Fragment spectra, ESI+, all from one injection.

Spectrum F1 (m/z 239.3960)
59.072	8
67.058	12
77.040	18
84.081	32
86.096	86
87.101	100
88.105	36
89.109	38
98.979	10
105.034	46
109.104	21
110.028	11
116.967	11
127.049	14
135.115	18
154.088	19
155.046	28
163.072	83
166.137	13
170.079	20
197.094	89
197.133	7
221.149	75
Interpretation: Not annotated. It comes off at 38 s.

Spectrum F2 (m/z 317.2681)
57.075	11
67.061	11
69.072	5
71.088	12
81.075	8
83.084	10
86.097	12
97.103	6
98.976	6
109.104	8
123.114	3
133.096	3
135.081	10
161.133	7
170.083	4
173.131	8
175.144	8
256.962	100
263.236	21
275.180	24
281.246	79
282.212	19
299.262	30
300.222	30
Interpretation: Mass differences fit 3 H2O to 263.236. By mass alone: 86.097 C5H12N+. It comes off at 39 s.

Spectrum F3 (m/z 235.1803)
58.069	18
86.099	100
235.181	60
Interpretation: Ion formula C14H23N2O+; adduct and structure open. This scan alone may not settle the call. Some main peaks are unassigned, so the spectrum may be mixed. It comes off at 47 s.

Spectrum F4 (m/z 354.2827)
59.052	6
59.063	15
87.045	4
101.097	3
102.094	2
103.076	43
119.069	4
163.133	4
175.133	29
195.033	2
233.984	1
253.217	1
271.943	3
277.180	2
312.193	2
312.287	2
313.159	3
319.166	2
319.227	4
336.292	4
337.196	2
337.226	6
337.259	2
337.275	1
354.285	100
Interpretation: By mass alone: 103.076 C5H11O2+. It comes off at 47 s.

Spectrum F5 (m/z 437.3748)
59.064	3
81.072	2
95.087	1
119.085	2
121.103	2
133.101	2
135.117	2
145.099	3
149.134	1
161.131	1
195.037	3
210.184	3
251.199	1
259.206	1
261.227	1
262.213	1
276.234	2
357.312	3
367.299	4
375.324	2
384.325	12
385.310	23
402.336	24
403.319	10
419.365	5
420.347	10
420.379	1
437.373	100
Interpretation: Mass differences fit H2O to 419.365. By mass alone: 135.117 C10H15+, 133.101 C10H13+, 119.085 C9H11+. It comes off at 48 s.

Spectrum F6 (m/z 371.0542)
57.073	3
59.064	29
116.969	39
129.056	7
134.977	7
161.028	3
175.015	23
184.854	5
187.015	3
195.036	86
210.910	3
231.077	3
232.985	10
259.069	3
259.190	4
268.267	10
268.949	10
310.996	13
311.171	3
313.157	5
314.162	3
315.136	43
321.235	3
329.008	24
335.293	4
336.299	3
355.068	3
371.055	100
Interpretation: Mass differences fit C3H6 to 329.008. By mass alone: 129.056 C6H9O3+. It comes off at 52 s.

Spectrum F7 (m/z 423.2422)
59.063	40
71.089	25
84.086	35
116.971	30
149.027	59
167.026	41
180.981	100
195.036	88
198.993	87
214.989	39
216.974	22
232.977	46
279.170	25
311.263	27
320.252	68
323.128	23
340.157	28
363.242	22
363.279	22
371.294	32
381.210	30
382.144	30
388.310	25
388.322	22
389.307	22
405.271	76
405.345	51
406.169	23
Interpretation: [M+H]+ of C20H38O7S; best candidate, uncertain: Docusate, CCCCC(CC)COC(=O)CC(C(=O)OCC(CC)CCCC)S(=O)(=O)O. It comes off at 52 s.

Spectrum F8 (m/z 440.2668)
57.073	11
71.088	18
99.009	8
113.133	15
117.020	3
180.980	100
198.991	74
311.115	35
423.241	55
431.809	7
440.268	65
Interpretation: Likely Docusate, CCCCC(CC)COC(=O)CC(C(=O)OCC(CC)CCCC)S(=O)(=O)O (C20H38O7S, [M+NH4]+). Class: Fatty Acyls. Estimated probability 0.77. It comes off at 53 s.
Annotated peaks: m/z 113.133 C8H17+; m/z 180.980 C4H5O6S+; m/z 198.991 C4H7O7S+; m/z 311.115 C12H23O7S+; m/z 423.241 C20H39O7S+; m/z 440.268 precursor
Chance of each structure for C20H38O7S [M+NH4]+: Docusate, CCCCC(CC)COC(=O)CC(C(=O)OCC(CC)CCCC)S(=O)(=O)O 77%; 1,4-dioctoxy-1,4-dioxobutane-2-sulfonic acid, CCCCCCCCOC(=O)CC(C(=O)OCCCCCCCC)S(=O)(=O)O 4%; none of these 19%

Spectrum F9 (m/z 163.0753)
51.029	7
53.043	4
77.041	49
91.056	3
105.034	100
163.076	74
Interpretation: Best ion formula, uncertain: C10H11O2+. This spectrum alone may not be enough to confirm it. Estimated probability 0.83. It comes off at 54 s.
Annotated peaks: m/z 105.034 C7H5O+; m/z 163.076 precursor
Chance of each structure for C10H10O2 [M+H]+: Allyl benzoate, C=CCOC(=O)c1ccccc1 23%; Benzoylacetone, CC(=O)CC(=O)c1ccccc1 5%; cyclopropyl benzoate, O=C(OC1CC1)c1ccccc1 3%; none of these 69%

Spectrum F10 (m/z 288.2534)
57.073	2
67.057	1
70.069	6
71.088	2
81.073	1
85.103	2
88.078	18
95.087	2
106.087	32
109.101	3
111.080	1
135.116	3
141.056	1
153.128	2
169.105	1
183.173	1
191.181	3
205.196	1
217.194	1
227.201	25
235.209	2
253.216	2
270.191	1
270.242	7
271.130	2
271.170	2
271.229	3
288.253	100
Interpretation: [M+H]+ of C16H33NO3; probably Lauryl diethanolamide, CCCCCCCCCCCC(=O)N(CCO)CCO or a near isomer. Estimated probability 0.88. It comes off at 55 s.
Annotated peaks: m/z 106.087 C4H12NO2+; m/z 109.101 C8H13+; m/z 135.116 C10H15+; m/z 153.128 C10H17O+; m/z 227.201 C14H27O2+; m/z 253.216 C16H29O2+; m/z 270.242 C16H32NO2+; m/z 271.229 C16H31O3+; m/z 288.253 precursor
Chance of each structure for C16H33NO3 [M+H]+: Lauryl diethanolamide, CCCCCCCCCCCC(=O)N(CCO)CCO 88%; none of these 12%

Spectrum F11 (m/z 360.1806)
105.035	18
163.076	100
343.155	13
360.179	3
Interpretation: [M+NH4]+ of C20H22O5; a weak lead is Di(propylene glycol) dibenzoate, CC(COCC(C)OC(=O)c1ccccc1)OC(=O)c1ccccc1 or something close to it. Estimated probability 0.64. It comes off at 55 s.
Annotated peaks: m/z 163.076 C10H11O2+; m/z 343.155 C20H23O5+; m/z 360.179 precursor
Chance of each structure for C20H22O5 [M+NH4]+: Di(propylene glycol) dibenzoate, CC(COCC(C)OC(=O)c1ccccc1)OC(=O)c1ccccc1 29%; 2-(2-benzoyloxypropoxy)propyl benzoate, CC(COC(=O)c1ccccc1)OCC(C)OC(=O)c1ccccc1 10%; 2-(1-benzoyloxypropan-2-yloxy)propyl benzoate, CC(COC(=O)c1ccccc1)OC(C)COC(=O)c1ccccc1 8%; 3-(3-benzoyloxypropoxy)propyl benzoate, O=C(OCCCOCCCOC(=O)c1ccccc1)c1ccccc1 7%; none of these 46%

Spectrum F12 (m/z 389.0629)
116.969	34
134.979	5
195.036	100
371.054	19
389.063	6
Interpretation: The ion at 195.036 would be the monomer if this is a proton-bound dimer. Mass differences fit H2O to 371.054. It comes off at 55 s.

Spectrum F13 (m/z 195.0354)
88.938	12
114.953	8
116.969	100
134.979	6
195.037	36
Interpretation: Reads as inorganic or metal-containing ion. Estimated probability 0.80. It comes off at 57 s.

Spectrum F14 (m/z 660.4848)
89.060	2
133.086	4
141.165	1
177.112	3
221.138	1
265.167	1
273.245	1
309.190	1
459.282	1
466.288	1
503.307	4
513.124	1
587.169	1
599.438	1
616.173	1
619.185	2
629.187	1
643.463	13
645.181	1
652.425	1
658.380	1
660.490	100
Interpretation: [M+NH4]+ of C32H66O12; a weak lead is CCCCCCCCCCOCCOCCOCCOCCOCCOCCOCCOCCOCCOCCOCCO or something close to it. Estimated probability 0.52. It comes off at 59 s.
Annotated peaks: m/z 89.060 C4H9O2+; m/z 133.086 C6H13O3+; m/z 141.165 C10H21+; m/z 177.112 C8H17O4+; m/z 221.138 C10H21O5+; m/z 309.190 C14H29O7+; m/z 503.307 C22H47O12+; m/z 643.463 C32H67O12+; m/z 660.490 precursor
Chance of each structure for C32H66O12 [M+NH4]+: CCCCCCCCCCOCCOCCOCCOCCOCCOCCOCCOCCOCCOCCOCCO 44%; none of these 56%

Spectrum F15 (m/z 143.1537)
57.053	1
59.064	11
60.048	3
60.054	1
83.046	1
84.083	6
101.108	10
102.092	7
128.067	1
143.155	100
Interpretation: Best ion formula, uncertain: C8H19N2+. This spectrum alone may not be enough to confirm it. It comes off at 59 s.

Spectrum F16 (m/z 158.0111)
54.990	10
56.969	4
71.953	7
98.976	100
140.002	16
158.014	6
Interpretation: Reads as inorganic or metal-containing ion. Estimated probability 0.80. It comes off at 59 s.

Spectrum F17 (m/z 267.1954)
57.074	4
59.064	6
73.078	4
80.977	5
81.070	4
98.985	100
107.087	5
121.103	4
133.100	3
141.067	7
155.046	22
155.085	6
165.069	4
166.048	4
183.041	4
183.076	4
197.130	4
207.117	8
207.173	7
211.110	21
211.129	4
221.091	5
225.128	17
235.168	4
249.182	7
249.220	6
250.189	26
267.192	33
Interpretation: Best ion formula, uncertain: C16H27O3+. This spectrum alone may not be enough to confirm it. Some main peaks are unassigned, so the spectrum may be mixed. It comes off at 60 s.

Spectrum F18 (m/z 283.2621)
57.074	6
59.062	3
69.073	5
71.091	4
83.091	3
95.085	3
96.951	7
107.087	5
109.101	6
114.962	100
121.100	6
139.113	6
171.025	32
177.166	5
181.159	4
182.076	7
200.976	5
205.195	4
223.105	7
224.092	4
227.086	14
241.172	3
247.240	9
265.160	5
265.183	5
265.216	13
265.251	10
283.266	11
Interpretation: Ion formula C18H35O2+; adduct and structure open. Some main peaks are unassigned, so the spectrum may be mixed. It comes off at 62 s.

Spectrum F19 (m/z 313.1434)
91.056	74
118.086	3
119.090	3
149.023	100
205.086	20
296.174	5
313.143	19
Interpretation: [M+H]+ of C19H20O4; a weak lead is Benzyl butyl phthalate, CCCCOC(=O)c1ccccc1C(=O)OCc1ccccc1 or something close to it. This spectrum alone may not be enough to confirm it. Estimated probability 0.51. It comes off at 62 s.
Annotated peaks: m/z 149.023 C8H5O3+; m/z 205.086 C12H13O3+; m/z 313.143 precursor
Chance of each structure for C19H20O4 [M+H]+: Benzyl butyl phthalate, CCCCOC(=O)c1ccccc1C(=O)OCc1ccccc1 51%; none of these 49%

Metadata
Source: Homo sapiens
Method: QTOF positive mode
Material: white subcutaneous adipose tissue
Project: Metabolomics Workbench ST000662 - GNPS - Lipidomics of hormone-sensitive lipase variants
Keywords: Metabolomics Workbench, ST000662, MS analysis
